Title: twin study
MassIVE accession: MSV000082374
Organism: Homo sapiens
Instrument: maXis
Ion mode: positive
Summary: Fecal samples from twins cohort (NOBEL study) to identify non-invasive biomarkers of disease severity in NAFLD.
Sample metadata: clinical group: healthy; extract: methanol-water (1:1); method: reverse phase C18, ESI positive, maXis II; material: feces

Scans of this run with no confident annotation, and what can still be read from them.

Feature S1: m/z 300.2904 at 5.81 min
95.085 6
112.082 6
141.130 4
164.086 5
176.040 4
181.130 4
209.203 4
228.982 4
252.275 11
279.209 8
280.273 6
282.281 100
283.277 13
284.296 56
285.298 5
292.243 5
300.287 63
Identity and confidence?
Tentative composition C18H38NO2+.

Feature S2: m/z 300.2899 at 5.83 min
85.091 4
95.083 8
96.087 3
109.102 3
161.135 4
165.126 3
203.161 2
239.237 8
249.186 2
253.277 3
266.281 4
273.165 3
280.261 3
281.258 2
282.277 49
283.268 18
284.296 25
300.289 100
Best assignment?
Likely formula C18H37NO2 ([M+H]+, ion C18H38NO2+).

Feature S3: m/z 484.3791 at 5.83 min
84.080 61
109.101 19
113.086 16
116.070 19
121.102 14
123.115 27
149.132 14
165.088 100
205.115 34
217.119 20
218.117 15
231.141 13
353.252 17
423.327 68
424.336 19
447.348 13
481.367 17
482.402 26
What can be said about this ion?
Small ions: 149.132 C11H17+, 123.115 C9H15+, 116.070 C5H10NO2+, 109.101 C8H13+, 84.080 C5H10N+.

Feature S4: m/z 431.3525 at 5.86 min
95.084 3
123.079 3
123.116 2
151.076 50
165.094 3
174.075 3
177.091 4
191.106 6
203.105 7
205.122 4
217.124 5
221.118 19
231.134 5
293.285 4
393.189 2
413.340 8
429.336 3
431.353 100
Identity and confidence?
Neutral losses: H2O to 413.340. Small ions: 95.084 C7H11+.

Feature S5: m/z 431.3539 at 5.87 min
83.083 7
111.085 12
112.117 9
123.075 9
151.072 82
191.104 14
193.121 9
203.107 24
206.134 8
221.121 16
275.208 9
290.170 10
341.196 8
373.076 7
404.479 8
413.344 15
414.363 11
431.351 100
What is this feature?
Tentative composition C28H47O3+. A better scan would help confirm this.

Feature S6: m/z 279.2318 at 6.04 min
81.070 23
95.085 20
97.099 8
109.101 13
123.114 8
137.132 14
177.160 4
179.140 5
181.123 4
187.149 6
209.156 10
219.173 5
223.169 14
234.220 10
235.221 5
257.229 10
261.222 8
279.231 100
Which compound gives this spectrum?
The ion is C18H31O2+.

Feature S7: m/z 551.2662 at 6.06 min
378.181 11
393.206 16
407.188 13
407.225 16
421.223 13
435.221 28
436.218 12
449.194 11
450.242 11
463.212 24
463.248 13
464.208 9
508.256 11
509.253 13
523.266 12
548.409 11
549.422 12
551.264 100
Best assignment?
Neutral losses: C2H2O to 509.253, HNCO to 508.256.

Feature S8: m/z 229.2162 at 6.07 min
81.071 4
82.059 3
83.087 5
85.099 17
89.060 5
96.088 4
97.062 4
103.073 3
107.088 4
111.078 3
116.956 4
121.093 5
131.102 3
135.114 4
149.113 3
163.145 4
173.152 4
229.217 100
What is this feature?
Neutral losses: C4H8 to 173.152. Small ions: 89.060 C4H9O2+.

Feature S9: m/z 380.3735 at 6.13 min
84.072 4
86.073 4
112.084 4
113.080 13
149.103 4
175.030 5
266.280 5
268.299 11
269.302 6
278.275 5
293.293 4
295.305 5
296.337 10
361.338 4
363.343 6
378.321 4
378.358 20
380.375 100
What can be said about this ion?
Not annotated.

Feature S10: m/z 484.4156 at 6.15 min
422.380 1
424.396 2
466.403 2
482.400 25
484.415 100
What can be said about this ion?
Formula candidates: C29H58NO2S+ 0.58.

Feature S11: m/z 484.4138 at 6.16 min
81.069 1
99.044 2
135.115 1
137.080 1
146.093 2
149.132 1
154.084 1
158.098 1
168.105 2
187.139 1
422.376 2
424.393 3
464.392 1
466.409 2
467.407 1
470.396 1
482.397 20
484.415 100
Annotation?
Tentative composition C32H54NO2+.

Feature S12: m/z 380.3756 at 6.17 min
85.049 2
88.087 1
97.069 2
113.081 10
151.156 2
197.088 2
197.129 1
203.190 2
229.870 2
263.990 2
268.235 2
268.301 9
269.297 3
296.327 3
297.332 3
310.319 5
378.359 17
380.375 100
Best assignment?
Small ions: 113.081 C4H9N4+, 88.087 C3H10N3+.

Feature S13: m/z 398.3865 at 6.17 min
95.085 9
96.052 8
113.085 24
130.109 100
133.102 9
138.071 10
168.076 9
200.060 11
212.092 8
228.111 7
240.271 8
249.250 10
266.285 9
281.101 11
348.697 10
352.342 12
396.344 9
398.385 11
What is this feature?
Neutral losses: C2H6O to 352.342. Small ions: 95.085 C7H11+.

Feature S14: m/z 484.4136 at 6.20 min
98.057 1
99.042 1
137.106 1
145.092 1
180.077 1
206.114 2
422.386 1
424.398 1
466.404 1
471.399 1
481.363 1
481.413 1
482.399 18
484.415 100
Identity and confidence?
Formula candidates: C32H54NO2+ 0.60. If right, neutral C32H53NO2, [M+H]+.

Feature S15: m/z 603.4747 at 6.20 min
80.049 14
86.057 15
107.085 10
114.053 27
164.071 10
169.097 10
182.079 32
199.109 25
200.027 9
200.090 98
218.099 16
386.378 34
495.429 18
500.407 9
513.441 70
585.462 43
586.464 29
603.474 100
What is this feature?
Neutral losses: H2O to 585.462. Small ions: 114.053 C5H8NO2+, 107.085 C8H11+, 80.049 C5H6N+.

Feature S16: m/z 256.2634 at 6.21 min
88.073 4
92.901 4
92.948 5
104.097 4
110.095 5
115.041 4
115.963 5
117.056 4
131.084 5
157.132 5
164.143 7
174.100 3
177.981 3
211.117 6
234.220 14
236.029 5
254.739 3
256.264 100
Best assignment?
No annotation.

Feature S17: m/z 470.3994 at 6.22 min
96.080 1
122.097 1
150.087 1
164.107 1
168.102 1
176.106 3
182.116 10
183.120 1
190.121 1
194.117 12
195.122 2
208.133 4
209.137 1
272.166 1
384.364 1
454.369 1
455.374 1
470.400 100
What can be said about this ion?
Tentative composition C31H52NO2+.

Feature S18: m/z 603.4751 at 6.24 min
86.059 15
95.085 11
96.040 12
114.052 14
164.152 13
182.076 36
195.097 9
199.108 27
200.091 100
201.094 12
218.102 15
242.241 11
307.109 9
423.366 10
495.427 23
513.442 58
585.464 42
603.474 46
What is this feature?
Neutral losses: H2O to 585.464. Small ions: 95.085 C7H11+, 86.059 C4H8NO+.

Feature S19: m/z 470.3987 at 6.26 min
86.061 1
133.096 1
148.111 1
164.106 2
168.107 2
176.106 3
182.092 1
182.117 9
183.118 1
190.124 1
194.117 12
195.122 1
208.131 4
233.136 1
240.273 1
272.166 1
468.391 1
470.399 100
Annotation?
Tentative composition C31H52NO2+. A better scan would help confirm this.

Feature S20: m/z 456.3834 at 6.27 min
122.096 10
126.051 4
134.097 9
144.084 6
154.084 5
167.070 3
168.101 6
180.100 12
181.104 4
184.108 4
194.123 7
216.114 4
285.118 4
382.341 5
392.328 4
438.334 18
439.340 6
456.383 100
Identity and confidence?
Small ions: 122.096 C8H12N+.

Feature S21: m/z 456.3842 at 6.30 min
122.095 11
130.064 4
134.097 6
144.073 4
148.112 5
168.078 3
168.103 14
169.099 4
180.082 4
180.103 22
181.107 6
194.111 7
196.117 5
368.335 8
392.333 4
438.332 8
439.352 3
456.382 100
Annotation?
Small ions: 148.112 C10H14N+, 130.064 C9H8N+, 122.095 C8H12N+.

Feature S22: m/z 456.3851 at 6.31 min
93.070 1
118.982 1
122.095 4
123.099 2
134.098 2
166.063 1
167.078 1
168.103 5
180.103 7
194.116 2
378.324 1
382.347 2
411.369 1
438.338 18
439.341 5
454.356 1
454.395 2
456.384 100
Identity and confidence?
Small ions: 122.095 C8H12N+, 93.070 C7H9+.

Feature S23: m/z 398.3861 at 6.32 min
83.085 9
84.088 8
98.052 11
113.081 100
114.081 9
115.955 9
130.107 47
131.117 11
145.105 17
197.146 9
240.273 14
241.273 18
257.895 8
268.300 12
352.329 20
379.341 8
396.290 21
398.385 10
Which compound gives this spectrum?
Small ions: 131.117 C6H15N2O+, 83.085 C6H11+.

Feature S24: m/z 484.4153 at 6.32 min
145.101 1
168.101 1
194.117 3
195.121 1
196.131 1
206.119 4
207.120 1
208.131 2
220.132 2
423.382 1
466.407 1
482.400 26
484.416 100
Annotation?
Formula candidates: C29H58NO2S+ 0.43.

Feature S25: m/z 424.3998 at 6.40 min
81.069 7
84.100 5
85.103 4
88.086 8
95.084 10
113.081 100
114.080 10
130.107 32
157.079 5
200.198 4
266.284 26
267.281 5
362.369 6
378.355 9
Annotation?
Small ions: 113.081 C4H9N4+, 88.086 C3H10N3+, 81.069 C6H9+.
